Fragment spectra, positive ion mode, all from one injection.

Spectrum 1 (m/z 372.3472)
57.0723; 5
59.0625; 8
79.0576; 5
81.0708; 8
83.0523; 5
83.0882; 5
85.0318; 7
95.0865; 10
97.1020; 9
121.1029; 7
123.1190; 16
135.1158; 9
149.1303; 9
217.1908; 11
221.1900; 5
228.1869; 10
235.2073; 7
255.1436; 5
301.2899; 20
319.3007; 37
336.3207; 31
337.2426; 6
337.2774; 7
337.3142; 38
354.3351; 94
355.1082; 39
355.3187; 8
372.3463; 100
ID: Tentative composition C22H46NO3+. This scan alone may not settle the call. (p = 0.87). RT 81 s.
Annotated peaks: 81.0708: C6H9+; 95.0865: C7H11+; 97.1020: C7H13+; 121.1029: C9H13+; 135.1158: C10H15+; 301.2899: C22H37+ (loss of H9NO3); 319.3007: C22H39O+ (loss of 2 H2O + NH3); 354.3351: C22H44NO2+ (loss of H2O); 355.3187: C22H43O3+ (loss of NH3); 372.3463: precursor

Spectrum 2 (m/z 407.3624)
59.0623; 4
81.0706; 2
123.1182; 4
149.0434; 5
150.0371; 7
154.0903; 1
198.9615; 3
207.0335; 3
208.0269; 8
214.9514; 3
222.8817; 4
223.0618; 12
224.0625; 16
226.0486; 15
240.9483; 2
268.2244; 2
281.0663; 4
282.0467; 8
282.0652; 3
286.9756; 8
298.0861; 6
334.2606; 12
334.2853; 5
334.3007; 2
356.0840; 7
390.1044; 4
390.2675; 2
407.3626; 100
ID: Fragments with one fitting formula: 123.1182 C9H15+, 81.0706 C6H9+. RT 81 s.

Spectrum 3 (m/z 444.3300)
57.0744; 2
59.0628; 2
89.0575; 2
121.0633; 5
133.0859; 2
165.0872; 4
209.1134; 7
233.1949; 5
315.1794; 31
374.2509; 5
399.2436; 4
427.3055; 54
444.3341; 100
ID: [M+NH4]+ of C24H42O6, probably CC(C)(C)CC(C)(C)c1ccc(OCCOCCOCCOCCOCCO)cc1. Likely class: Benzene and substituted derivatives. This scan alone may not settle the call. (p = 0.72). RT 76 s.
Candidates for C24H42O6 [M+NH4]+, with the chance of each: CC(C)(C)CC(C)(C)c1ccc(OCCOCCOCCOCCOCCO)cc1 0.72; something else 0.28
Annotated peaks: 315.1794: C16H27O6+ (*c1ccc(OCCOCCOCCOCCOCCO)cc1); 427.3055: C24H43O6+ (loss of NH3); 444.3341: precursor

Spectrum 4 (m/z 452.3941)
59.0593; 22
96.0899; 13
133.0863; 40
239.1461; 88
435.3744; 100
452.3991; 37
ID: Tentative composition C24H54NO6+. This scan alone may not settle the call. RT 89 s.

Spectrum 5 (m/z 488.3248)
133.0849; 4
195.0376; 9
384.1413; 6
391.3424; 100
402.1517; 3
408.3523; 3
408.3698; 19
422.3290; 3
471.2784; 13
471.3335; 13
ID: [M+NH4]+ of C22H46O8S; a weak lead is CCCCCCCCCCCCCCOCCOCCOCCOCCOS(=O)(=O)O or something close to it. (p = 0.58). RT 89 s.
Annotated peaks: 391.3424: C22H47O5+ (loss of H3NO3S)

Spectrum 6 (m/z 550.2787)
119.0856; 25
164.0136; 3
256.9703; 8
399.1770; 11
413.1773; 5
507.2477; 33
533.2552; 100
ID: Mass differences fit NH3 to 533.2552. Fragments with one fitting formula: 119.0856 C9H11+. RT 85 s.

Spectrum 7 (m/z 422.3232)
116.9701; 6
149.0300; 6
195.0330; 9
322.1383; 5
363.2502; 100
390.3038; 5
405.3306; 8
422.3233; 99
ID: Likely formula C23H45NO4 ([M+Na]+, ion C23H45NNaO4+). Likely class: Fatty Acyls. This ion alone may not settle the call. (p = 0.88). RT 88 s.
Annotated peaks: 363.2502: C20H36NaO4+ (loss of C3H9N); 422.3233: precursor

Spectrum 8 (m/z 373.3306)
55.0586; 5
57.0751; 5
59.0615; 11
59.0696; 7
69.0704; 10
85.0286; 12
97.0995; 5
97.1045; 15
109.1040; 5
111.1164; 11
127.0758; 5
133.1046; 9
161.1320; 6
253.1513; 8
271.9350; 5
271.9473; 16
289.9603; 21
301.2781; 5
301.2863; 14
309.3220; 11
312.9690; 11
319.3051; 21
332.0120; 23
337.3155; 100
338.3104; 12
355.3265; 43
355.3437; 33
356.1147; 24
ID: Fragments with one fitting formula: 111.1164 C8H15+, 85.0286 C4H5O2+, 69.0704 C5H9+, 59.0615 C2H7N2+. RT 74 s.

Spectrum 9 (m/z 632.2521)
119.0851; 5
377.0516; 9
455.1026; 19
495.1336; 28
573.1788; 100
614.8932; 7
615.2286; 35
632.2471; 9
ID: Mass differences fit NH3 to 615.2286, C3H9N to 573.1788. Candidate ion formulas, none certain: C29H46NO10S2+ (score 0.10, explains 90%); C35H38NO10+ (score 0.08, explains 90%). RT 75 s.

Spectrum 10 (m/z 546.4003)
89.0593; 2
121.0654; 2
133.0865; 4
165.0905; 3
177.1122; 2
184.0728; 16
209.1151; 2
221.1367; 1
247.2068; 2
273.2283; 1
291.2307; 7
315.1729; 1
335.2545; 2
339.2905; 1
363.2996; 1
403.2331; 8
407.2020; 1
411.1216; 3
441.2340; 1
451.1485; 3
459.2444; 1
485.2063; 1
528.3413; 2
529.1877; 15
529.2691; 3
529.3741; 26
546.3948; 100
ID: Mass differences fit NH3 to 529.3741. Fragments with one fitting formula: 89.0593 C4H9O2+. RT 84 s.

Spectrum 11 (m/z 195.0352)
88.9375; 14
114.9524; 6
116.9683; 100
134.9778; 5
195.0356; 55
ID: Likely inorganic or metal-containing ion. (p = 0.80). RT 75 s.

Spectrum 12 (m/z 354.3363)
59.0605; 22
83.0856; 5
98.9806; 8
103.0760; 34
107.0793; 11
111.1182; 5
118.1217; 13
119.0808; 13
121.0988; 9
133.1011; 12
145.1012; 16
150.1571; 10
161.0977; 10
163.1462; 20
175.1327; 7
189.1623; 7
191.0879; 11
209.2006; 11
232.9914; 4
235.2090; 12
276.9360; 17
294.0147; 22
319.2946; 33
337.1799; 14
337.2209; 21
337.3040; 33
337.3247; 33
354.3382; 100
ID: Fragments with one fitting formula: 119.0808 C4H11N2O2+, 118.1217 C6H16NO+, 111.1182 C8H15+, 83.0856 C6H11+, 59.0605 C2H7N2+. RT 83 s.

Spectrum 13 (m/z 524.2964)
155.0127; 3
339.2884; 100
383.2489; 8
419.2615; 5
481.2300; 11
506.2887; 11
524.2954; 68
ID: Tentatively the lipid LPS 18:1 (C24H46NO9P, [M+H]+). (p = 0.52). RT 79 s.
Annotated peaks: 339.2884: C21H39O3+; 506.2887: C24H45NO8P+ (loss of H2O); 524.2954: precursor

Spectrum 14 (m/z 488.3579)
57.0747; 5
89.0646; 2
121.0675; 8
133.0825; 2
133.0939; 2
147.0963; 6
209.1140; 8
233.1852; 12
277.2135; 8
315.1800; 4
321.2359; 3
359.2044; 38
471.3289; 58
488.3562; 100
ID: [M+NH4]+ of C26H46O7, probably CC(C)(C)CC(C)(C)c1ccc(OCCOCCOCCOCCOCCOCCO)cc1. Likely class: Benzene and substituted derivatives. This scan alone may not settle the call. (p = 0.72). RT 72 s.
Candidates for C26H46O7 [M+NH4]+, with the chance of each: CC(C)(C)CC(C)(C)c1ccc(OCCOCCOCCOCCOCCOCCO)cc1 0.72; something else 0.28
Annotated peaks: 315.1800: C16H27O6+; 359.2044: C18H31O7+ (*c1ccc(OCCOCCOCCOCCOCCOCCO)cc1); 471.3289: C26H47O7+ (loss of NH3); 488.3562: precursor

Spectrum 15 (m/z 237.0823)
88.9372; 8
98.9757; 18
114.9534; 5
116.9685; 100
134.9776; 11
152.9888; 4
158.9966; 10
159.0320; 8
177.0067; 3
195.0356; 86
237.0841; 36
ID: Probably not a sample metabolite as such: calcium adduct ion, CaC8H21O3S+. (p = 0.93). RT 73 s.

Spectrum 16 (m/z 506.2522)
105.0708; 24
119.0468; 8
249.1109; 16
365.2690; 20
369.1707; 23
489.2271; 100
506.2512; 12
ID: Tentative composition C30H36NO6+. (p = 0.57). RT 89 s.
Annotated peaks: 105.0708: C8H9+; 249.1109: C14H17O4+; 369.1707: C22H25O5+; 489.2271: C30H33O6+ (loss of NH3); 506.2512: precursor

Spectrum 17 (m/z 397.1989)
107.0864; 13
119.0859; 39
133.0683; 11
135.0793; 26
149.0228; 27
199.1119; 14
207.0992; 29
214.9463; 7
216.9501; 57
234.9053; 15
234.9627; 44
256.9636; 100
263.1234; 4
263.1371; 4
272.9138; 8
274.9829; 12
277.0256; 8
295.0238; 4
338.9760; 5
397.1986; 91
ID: Tentative composition C24H29O5+. This ion alone may not settle the call. Much of the strong signal is not assigned to this ion. RT 74 s.

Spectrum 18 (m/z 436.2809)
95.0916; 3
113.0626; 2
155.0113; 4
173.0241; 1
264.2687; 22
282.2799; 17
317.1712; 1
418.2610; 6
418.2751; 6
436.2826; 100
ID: Mass differences fit H2O to 418.2751. Candidate ion formulas, none certain: C21H43NO6P+ (score 0.46, explains 68%). RT 88 s.

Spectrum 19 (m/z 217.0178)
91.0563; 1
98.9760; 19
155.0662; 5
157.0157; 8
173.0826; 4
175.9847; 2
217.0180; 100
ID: Likely metal adduct ion. (p = 0.62). RT 78 s.

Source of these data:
Organism or sample type: Mus musculus
Sample: material: Sciatic Nerve; genotype: db/m control; health: control; method: positive ion mode
Dataset: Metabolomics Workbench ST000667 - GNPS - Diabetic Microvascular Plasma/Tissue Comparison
